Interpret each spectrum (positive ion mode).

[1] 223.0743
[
134.0269 / 100 <C4H8NO2S+ (loss of C3H7NO2)>
88.0214 / 52 <C3H6NS+ (loss of C4H9NO4)>
223.0743 / 14 <precursor>
56.0496 / 7 <C3H6N+ (loss of C4H9NO4S)>
]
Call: [M+H]+ of C7H14N2O4S, probably Cystathionine, NC(CCSCC(N)C(=O)O)C(=O)O. Confidence 0.90. Observed at 83 s.
Ranked candidates for C7H14N2O4S [M+H]+: Cystathionine, NC(CCSCC(N)C(=O)O)C(=O)O (0.90); none of these (0.10)

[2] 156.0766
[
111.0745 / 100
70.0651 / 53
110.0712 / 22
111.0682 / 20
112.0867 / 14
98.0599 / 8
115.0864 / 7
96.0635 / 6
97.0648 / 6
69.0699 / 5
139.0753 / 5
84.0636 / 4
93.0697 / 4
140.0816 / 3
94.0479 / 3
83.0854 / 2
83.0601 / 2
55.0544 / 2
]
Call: Ion formula C6H10N3O2+; adduct and structure open. Observed at 83 s.

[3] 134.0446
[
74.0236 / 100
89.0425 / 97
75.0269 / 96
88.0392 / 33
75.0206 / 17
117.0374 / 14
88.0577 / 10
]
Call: [M+H]+ of C4H7NO4, probably Aspartic acid, NC(CC(=O)O)C(=O)O. Some main peaks are unassigned, so the spectrum may be mixed. Observed at 85 s.

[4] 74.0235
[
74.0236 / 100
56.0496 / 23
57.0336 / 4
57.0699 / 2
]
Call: Ion formula C2H4NO2+; adduct and structure open. May be an in-source fragment. Observed at 86 s.

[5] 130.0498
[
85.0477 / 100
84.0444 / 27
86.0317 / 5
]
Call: Ion formula C5H8NO3+; adduct and structure open. Some main peaks are unassigned, so the spectrum may be mixed. Observed at 86 s.

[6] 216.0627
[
62.0601 / 100 <C2H8NO+ (loss of C3H7O5P)>
198.0525 / 28 <C5H13NO5P+ (loss of H2O)>
98.9841 / 25 <H4O4P+ (loss of C5H11NO2)>
216.0630 / 24 <precursor>
173.0208 / 24 <C3H10O6P+ (loss of C2H5N)>
203.9118 / 7
155.0106 / 4 <C3H8O5P+ (loss of C2H7NO)>
185.9012 / 3
205.9277 / 3
192.9201 / 3
142.0266 / 3
181.0858 / 2
181.1221 / 2
171.9213 / 2
]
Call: [M+H]+ of C5H14NO6P, probably glycerol-3-phosphoethanolamine, NCCOP(=O)(O)OCC(O)CO. Confidence 0.86. Observed at 86 s.
Ranked candidates for C5H14NO6P [M+H]+: glycerol-3-phosphoethanolamine, NCCOP(=O)(O)OCC(O)CO (0.86); none of these (0.14)

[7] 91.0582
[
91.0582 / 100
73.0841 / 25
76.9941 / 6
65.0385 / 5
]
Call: Tentative composition C3H8NO2+. What was isolated is the M+1 isotope of that ion. Observed at 87 s.

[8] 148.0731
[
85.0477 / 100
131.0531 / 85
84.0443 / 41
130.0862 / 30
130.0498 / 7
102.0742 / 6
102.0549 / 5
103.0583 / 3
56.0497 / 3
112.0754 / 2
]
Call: By mass alone: 84.0443 C4H6NO+. Observed at 87 s.

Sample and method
Organism or sample type: Komagataella phaffii
Instrument: Q Exactive HF
Sample: method: reverse phase, positive mode, DDA, Q Exactive HF
Data set: Komagataella phaffii metabolites RP ACN
MassIVE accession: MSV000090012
